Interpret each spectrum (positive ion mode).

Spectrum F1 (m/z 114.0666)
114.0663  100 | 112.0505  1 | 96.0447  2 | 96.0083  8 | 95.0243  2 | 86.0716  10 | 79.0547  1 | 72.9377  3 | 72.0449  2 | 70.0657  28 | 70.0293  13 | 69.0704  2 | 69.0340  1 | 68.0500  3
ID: Likely formula C4H7N3O ([M+H]+, ion C4H8N3O+). It comes off at 166 s.

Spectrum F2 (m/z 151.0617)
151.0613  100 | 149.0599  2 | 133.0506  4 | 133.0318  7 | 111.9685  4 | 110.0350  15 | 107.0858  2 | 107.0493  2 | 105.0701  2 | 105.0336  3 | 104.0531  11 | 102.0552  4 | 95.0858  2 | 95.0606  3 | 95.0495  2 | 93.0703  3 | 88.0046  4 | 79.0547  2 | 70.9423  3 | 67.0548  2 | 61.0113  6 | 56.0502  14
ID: Ion formula C6H7N4O+; adduct and structure open. It comes off at 166 s.

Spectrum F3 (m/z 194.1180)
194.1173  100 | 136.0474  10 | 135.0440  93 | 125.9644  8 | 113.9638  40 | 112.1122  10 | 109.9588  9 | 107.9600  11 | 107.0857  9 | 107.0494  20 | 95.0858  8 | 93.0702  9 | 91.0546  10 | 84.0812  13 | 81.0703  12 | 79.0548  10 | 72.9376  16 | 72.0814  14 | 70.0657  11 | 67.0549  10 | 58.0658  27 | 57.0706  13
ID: Tentative composition C11H16NO2+. Estimated probability 0.81. It comes off at 166 s.
Annotated peaks: m/z 57.0706 C4H9+ | m/z 58.0658 C3H8N+ | m/z 67.0549 C5H7+ | m/z 70.0657 C4H8N+ | m/z 72.0814 C4H10N+ | m/z 79.0548 C6H7+ | m/z 81.0703 C6H9+ | m/z 84.0812 C5H10N+ | m/z 91.0546 C7H7+ | m/z 93.0702 C7H9+ | m/z 95.0858 C7H11+ (loss of C4H5NO2) | m/z 107.0494 C7H7O+ (loss of C4H9NO) | m/z 107.0857 C8H11+ (loss of C3H5NO2) | m/z 112.1122 C7H14N+ (loss of C4H2O2) | m/z 135.0440 C8H7O2+ (loss of C3H9N) | m/z 194.1173 C11H16NO2+ (precursor)

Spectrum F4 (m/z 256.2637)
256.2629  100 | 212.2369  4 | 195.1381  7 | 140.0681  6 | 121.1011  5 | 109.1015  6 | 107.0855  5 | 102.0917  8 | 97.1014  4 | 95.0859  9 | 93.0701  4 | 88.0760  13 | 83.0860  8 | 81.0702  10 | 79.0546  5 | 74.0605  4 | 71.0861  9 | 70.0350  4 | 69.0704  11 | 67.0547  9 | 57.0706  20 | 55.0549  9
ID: Tentatively Palmitamide, CCCCCCCCCCCCCCCC(N)=O or a related isomer (C16H33NO, [M+H]+). Estimated probability 0.58. It comes off at 166 s.
Annotated peaks: m/z 55.0549 C4H7+ | m/z 57.0706 C4H9+ | m/z 67.0547 C5H7+ | m/z 69.0704 C5H9+ | m/z 71.0861 C5H11+ | m/z 74.0605 C3H8NO+ | m/z 79.0546 C6H7+ | m/z 81.0702 C6H9+ | m/z 83.0860 C6H11+ | m/z 88.0760 C4H10NO+ | m/z 93.0701 C7H9+ | m/z 95.0859 C7H11+ | m/z 97.1014 C7H13+ | m/z 102.0917 C5H12NO+ | m/z 107.0855 C8H11+ | m/z 109.1015 C8H13+ | m/z 121.1011 C9H13+ | m/z 212.2369 C14H30N+ (loss of C2H4O) | m/z 256.2629 C16H34NO+ (precursor)
Chance of each structure: Palmitamide, CCCCCCCCCCCCCCCC(N)=O as [M+H]+, p=0.29 | hexadec-11-en-2-one, CCCCC=CCCCCCCCCC(C)=O as [M+NH4]+, p=0.04 | other, p=0.67

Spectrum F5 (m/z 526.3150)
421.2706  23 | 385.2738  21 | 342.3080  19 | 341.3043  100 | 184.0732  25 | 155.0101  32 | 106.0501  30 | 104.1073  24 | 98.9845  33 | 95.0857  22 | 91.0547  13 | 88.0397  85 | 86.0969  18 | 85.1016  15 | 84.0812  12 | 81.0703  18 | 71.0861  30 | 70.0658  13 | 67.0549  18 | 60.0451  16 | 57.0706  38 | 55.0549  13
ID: Ion formula C24H49NO9P+; adduct and structure open. Likely class: Glycerophospholipids. Estimated probability 1.00. It comes off at 167 s.
Annotated peaks: m/z 55.0549 C4H7+ | m/z 57.0706 C4H9+ | m/z 60.0451 C2H6NO+ | m/z 67.0549 C5H7+ | m/z 70.0658 C4H8N+ | m/z 71.0861 C5H11+ | m/z 81.0703 C6H9+ | m/z 84.0812 C5H10N+ | m/z 85.1016 C6H13+ | m/z 86.0969 C5H12N+ | m/z 88.0397 C3H6NO2+ | m/z 91.0547 C7H7+ | m/z 95.0857 C7H11+ | m/z 98.9845 H4O4P+ | m/z 104.1073 C5H14NO+ | m/z 106.0501 C3H8NO3+ | m/z 155.0101 C3H8O5P+ | m/z 184.0732 C5H15NO4P+

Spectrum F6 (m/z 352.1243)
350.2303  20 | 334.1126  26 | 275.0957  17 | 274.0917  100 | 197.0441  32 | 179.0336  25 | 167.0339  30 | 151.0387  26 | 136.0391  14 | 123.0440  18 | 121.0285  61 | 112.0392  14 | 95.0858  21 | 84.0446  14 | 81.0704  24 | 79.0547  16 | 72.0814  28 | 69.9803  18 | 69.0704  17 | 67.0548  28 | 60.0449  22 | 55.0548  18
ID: Likely formula C13H21NO10 ([M+H]+, ion C13H22NO10+). Likely class: Organooxygen compounds. Estimated probability 0.98. It comes off at 169 s.
Annotated peaks: m/z 55.0548 C4H7+ | m/z 60.0449 C2H6NO+ | m/z 67.0548 C5H7+ | m/z 69.0704 C5H9+ | m/z 72.0814 C4H10N+ | m/z 79.0547 C6H7+ | m/z 81.0704 C6H9+ | m/z 84.0446 C4H6NO+ | m/z 95.0858 C7H11+ | m/z 112.0392 C5H6NO2+ | m/z 121.0285 C7H5O2+ | m/z 123.0440 C7H7O2+ | m/z 136.0391 C7H6NO2+ | m/z 151.0387 C8H7O3+ | m/z 167.0339 C8H7O4+ | m/z 179.0336 C9H7O4+
Chance of each structure for C13H21NO10 [M+H]+: N-Acetyl-9-O-acetylneuraminic acid, CC(=O)NC1C(O)CC(O)(C(=O)O)OC1C(O)C(O)COC(C)=O, p=0.12 | CC(=O)NC1C(OC(C)=O)CC(O)(C(=O)O)OC1C(O)C(O)CO, p=0.10 | 7-O-Acetyl-N-acetylneuraminic acid, CC(=O)NC1C(O)CC(O)(C(=O)O)OC1C(OC(C)=O)C(O)CO, p=0.04 | CC(=O)NC1C(O)CC(OC(C)=O)(C(=O)O)OC1C(O)C(O)CO, p=0.03 | other, p=0.71

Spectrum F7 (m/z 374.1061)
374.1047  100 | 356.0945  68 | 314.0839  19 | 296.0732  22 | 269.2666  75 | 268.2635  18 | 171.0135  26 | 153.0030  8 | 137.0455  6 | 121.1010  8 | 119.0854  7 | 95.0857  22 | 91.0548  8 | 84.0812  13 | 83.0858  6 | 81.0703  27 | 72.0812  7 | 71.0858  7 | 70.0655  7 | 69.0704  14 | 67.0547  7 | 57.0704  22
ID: Ion formula C13H21NNaO10+; adduct and structure open. A better scan would help confirm this. It comes off at 169 s.

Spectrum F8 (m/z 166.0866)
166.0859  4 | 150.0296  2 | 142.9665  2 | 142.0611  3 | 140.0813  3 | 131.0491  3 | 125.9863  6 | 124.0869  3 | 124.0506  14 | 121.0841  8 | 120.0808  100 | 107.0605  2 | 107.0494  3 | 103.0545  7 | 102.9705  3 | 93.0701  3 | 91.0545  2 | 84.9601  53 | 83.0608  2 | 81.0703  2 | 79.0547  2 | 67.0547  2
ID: Tentatively Phenylalanine, NC(Cc1ccccc1)C(=O)O (C9H11NO2, [M+H]+). Estimated probability 0.55. It comes off at 169 s.
Annotated peaks: m/z 103.0545 C8H7+ (loss of CH5NO2) | m/z 120.0808 C8H10N+ (loss of CH2O2) | m/z 166.0859 C9H12NO2+ (precursor)
Chance of each structure for C9H11NO2 [M+H]+: Phenylalanine, NC(Cc1ccccc1)C(=O)O, p=0.55 | other, p=0.45

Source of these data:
MS platform: Q Exactive Plus
Run details: method: C8 reverse phase, positive mode ddMS2, Q Exactive Plus; run type: blank
Title: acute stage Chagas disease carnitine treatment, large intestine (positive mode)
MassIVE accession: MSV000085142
